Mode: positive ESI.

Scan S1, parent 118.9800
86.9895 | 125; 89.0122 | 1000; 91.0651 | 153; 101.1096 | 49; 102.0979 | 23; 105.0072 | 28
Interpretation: Reads as inorganic or metal-containing ion. A better scan would help confirm this. Estimated probability 0.78. Retention 8.7 min.

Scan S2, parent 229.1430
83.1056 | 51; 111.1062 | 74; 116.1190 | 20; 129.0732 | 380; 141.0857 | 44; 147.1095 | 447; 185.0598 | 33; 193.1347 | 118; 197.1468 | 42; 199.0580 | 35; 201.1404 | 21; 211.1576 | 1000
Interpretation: The ion is C12H21O4+. A better scan would help confirm this. Some main peaks are unassigned, so the spectrum may be mixed. Retention 8.7 min.

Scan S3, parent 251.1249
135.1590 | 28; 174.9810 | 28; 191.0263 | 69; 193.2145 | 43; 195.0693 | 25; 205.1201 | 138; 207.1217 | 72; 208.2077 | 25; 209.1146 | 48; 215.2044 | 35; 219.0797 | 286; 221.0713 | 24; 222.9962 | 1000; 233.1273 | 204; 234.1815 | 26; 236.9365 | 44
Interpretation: The ion is C12H20NaO4+. This ion alone may not settle the call. Some main peaks are unassigned, so the spectrum may be mixed. Retention 8.7 min.

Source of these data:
Source: Homo sapiens
Acquired on: LTQ Orbitrap Velos (Thermo Scientific)
Material: maternal plasma
Data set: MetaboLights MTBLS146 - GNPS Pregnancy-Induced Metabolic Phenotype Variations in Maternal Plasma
